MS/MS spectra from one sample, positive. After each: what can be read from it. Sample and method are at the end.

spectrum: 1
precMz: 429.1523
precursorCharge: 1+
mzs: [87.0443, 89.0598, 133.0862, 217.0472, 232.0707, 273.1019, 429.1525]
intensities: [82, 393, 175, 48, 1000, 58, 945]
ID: [M+Na]+ of C21H26O8; best candidate, uncertain: COc1cc(C(O)C(CO)Oc2c(OC)cc(C=CCO)cc2OC)ccc1O. Estimated probability 0.54. RT 3.0 min.
Candidates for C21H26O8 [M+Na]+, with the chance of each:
  54% COc1cc(C(O)C(CO)Oc2c(OC)cc(C=CCO)cc2OC)ccc1O
  4% COc1ccc(C(O)C(CO)Oc2c(OC)cc(C=CCO)cc2OC)cc1O
  42% something else

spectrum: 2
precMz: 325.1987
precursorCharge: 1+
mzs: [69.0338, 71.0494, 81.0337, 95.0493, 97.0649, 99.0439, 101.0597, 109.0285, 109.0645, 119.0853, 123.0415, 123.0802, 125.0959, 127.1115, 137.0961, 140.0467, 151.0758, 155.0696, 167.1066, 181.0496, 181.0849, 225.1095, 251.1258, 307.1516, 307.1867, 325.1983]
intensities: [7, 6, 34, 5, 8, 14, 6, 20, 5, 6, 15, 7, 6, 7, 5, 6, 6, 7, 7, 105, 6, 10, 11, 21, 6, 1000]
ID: Ion formula probably C16H30NaO5+. This scan alone may not settle the call. RT 2.8 min.

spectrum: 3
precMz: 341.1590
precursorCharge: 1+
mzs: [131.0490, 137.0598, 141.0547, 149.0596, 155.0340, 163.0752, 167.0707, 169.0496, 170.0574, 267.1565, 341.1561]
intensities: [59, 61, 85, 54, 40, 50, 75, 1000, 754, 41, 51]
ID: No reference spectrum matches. Formula candidates: C17H25O7+ 0.77. The first would be C17H24O7 as [M+H]+. Low-mass fragments fit 169.0496 C8H9O4+, 167.0707 C9H11O3+, 141.0547 C7H9O3+. RT 3.0 min.

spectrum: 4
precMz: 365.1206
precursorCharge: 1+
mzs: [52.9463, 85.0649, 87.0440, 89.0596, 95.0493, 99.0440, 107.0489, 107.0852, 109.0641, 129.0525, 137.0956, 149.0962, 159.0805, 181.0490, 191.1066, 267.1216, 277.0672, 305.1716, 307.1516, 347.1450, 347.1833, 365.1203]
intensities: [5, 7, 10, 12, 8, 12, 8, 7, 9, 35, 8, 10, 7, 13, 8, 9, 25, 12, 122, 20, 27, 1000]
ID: Ion formula probably C16H22NaO8+. RT 2.8 min.

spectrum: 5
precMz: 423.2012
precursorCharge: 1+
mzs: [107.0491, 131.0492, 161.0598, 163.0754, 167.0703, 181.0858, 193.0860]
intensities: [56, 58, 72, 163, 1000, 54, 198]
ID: [M+H]+ of C22H30O8; best candidate, uncertain: 5,5'-Dimethoxysecoisolariciresinol, COc1cc(CC(CO)C(CO)Cc2cc(OC)c(O)c(OC)c2)cc(OC)c1O. Estimated probability 0.56. RT 2.9 min.
Candidates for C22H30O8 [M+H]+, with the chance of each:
  56% 5,5'-Dimethoxysecoisolariciresinol, COc1cc(CC(CO)C(CO)Cc2cc(OC)c(O)c(OC)c2)cc(OC)c1O
  4% COc1cc(CC(O)C(O)CC(O)CCc2cc(OC)c(O)c(OC)c2)ccc1O
  40% something else

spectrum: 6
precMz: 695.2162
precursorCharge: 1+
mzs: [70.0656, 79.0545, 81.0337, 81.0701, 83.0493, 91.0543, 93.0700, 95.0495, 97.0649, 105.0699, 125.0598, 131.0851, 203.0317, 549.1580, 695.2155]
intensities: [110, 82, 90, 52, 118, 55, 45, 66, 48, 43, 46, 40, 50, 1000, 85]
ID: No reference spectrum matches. No formula scored well. Neutral losses: C6H10O4 to 549.1580. Low-mass fragments fit 95.0495 C6H7O+, 91.0543 C7H7+, 83.0493 C5H7O+, 81.0701 C6H9+, 81.0337 C5H5O+, 79.0545 C6H7+, 70.0656 C4H8N+. RT 2.9 min.

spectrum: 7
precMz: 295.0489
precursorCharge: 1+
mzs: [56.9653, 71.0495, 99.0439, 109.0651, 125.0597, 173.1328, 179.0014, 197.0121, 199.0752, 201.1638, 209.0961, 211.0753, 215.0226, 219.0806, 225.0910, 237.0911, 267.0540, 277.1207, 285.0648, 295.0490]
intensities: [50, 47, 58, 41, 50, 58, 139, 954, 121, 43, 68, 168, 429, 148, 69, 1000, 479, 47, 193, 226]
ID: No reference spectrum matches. No formula scored well. Neutral losses: CO to 267.0540. Low-mass fragments fit 99.0439 C5H7O2+. RT 3.1 min.

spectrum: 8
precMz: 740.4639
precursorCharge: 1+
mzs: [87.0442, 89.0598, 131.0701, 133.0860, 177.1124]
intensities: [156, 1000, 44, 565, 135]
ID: Likely HO-PEG16-OH, OCCOCCOCCOCCOCCOCCOCCOCCOCCOCCOCCOCCOCCOCCOCCOCCO (C32H66O17, [M+NH4]+). Estimated probability 0.83. RT 3.0 min.
Candidates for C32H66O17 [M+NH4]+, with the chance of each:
  83% HO-PEG16-OH, OCCOCCOCCOCCOCCOCCOCCOCCOCCOCCOCCOCCOCCOCCOCCOCCO
  17% something else

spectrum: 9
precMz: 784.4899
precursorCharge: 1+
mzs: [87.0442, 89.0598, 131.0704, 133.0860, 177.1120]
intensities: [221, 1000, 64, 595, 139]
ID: Likely HO-PEG17-OH, OCCOCCOCCOCCOCCOCCOCCOCCOCCOCCOCCOCCOCCOCCOCCOCCOCCO (C34H70O18, [M+NH4]+). Estimated probability 0.87. RT 3.0 min.
Candidates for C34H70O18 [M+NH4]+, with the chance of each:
  87% HO-PEG17-OH, OCCOCCOCCOCCOCCOCCOCCOCCOCCOCCOCCOCCOCCOCCOCCOCCOCCO
  13% something else

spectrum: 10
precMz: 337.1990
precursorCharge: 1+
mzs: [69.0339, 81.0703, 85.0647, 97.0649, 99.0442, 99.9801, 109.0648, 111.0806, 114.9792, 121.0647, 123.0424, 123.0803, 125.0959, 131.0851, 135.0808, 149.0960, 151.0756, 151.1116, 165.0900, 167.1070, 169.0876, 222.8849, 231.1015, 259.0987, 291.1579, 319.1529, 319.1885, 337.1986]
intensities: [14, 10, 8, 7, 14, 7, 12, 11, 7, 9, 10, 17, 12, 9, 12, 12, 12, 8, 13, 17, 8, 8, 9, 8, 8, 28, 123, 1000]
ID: Ion formula probably C17H30NaO5+. Estimated probability 0.68. RT 3.0 min.

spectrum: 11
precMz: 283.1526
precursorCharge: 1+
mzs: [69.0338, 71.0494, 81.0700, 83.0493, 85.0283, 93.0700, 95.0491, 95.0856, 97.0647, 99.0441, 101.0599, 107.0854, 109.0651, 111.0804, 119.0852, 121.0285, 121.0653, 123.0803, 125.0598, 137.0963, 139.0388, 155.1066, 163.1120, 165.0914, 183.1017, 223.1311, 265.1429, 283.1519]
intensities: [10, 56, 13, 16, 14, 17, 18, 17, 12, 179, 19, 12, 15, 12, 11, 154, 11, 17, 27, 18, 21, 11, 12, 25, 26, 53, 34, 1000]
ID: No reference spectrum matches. No formula scored well. Neutral losses: H2O to 265.1429, C2H4O2 to 223.1311. Low-mass fragments fit 165.0914 C10H13O2+, 139.0388 C7H7O3+, 137.0963 C9H13O+, 125.0598 C7H9O2+, 101.0599 C5H9O2+, 99.0441 C5H7O2+, 95.0491 C6H7O+, 71.0494 C4H7O+. RT 2.9 min.

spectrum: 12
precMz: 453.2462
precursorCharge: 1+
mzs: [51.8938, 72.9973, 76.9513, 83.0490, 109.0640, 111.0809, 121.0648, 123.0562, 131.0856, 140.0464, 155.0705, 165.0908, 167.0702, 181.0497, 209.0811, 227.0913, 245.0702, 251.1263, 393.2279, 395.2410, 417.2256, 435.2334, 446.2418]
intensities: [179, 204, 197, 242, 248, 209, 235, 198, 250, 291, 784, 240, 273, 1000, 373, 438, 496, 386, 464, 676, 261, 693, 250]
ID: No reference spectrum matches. No formula scored well. Neutral losses: 2 H2O to 417.2256. Low-mass fragments fit 155.0705 C8H11O3+, 131.0856 C10H11+, 121.0648 C8H9O+, 111.0809 C7H11O+, 83.0490 C5H7O+. RT 3.0 min.

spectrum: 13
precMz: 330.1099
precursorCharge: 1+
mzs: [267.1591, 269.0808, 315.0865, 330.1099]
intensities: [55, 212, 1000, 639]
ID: Likely metal adduct ion. Estimated probability 0.59. RT 2.9 min.

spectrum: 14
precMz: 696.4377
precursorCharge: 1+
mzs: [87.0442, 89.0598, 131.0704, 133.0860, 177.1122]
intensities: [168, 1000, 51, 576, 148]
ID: Likely HO-PEG15-OH, OCCOCCOCCOCCOCCOCCOCCOCCOCCOCCOCCOCCOCCOCCOCCO (C30H62O16, [M+NH4]+). Estimated probability 0.89. RT 2.9 min.
Candidates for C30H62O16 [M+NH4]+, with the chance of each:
  89% HO-PEG15-OH, OCCOCCOCCOCCOCCOCCOCCOCCOCCOCCOCCOCCOCCOCCOCCO
  11% something else

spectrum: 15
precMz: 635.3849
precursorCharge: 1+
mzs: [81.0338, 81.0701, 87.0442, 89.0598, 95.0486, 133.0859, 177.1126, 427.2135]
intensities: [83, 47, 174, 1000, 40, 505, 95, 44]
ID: Likely HO-PEG14-OH, OCCOCCOCCOCCOCCOCCOCCOCCOCCOCCOCCOCCOCCOCCO (C28H58O15, [M+H]+). Estimated probability 0.82. RT 2.9 min.
Candidates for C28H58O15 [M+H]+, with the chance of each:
  82% HO-PEG14-OH, OCCOCCOCCOCCOCCOCCOCCOCCOCCOCCOCCOCCOCCOCCO
  18% something else

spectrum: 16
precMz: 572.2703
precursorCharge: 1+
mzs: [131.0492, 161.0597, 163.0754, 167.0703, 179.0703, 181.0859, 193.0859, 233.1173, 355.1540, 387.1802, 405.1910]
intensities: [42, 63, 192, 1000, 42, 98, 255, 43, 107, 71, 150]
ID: [M+NH4]+ of C27H38O12; a weak lead is Ssioriside, COc1cc(CC(CO)C(COC2OCC(O)C(O)C2O)Cc2cc(OC)c(O)c(OC)c2)cc(OC)c1O or something close to it. Likely class: Lignan glycosides. Estimated probability 0.69. RT 2.9 min.
Candidates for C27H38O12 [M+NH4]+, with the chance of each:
  69% Ssioriside, COc1cc(CC(CO)C(COC2OCC(O)C(O)C2O)Cc2cc(OC)c(O)c(OC)c2)cc(OC)c1O
  31% something else

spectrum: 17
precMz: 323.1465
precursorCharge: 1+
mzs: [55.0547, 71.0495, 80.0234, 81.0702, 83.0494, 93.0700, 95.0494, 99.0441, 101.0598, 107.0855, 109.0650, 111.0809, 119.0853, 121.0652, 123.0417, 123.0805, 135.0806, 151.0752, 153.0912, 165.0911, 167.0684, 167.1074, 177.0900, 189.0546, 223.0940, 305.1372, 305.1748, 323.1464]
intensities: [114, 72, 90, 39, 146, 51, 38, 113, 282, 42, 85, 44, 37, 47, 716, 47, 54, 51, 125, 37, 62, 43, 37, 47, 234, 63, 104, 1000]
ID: Ion C15H24NaO6+, likely [M+Na]+ of C15H24O6; structure open. Estimated probability 0.89. RT 2.9 min.

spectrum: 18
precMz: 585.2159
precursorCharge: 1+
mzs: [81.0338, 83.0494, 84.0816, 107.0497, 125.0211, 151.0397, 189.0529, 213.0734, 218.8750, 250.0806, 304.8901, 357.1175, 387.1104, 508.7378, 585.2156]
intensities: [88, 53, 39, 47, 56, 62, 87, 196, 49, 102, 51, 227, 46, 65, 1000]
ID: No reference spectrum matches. No formula scored well. Low-mass fragments fit 107.0497 C7H7O+, 83.0494 C5H7O+, 81.0338 C5H5O+. RT 2.8 min.

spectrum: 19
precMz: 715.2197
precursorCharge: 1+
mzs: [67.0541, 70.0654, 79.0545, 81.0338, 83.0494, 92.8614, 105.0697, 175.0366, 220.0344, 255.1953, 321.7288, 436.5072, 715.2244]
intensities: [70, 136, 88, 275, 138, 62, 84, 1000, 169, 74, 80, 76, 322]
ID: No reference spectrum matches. Formula candidates: C41H36N2O8P+ 0.13. Low-mass fragments fit 105.0697 C8H9+, 83.0494 C5H7O+, 81.0338 C5H5O+, 79.0545 C6H7+, 70.0654 C4H8N+, 67.0541 C5H7+. RT 2.8 min.

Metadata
Source: Homo sapiens
Instrument: Q Exactive
Study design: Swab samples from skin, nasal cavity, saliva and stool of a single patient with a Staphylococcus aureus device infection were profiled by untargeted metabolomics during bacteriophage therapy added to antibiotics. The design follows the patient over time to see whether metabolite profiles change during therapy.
Run details: time: day 9; extract: methanol-water (4:1); method: C18 reverse phase, positive ESI, Q Exactive; clinical group: Staphylococcus aureus device infection; material: saliva swab; treatment: bacteriophage therapy with antibiotics
Project: Bacteriophage
Tags: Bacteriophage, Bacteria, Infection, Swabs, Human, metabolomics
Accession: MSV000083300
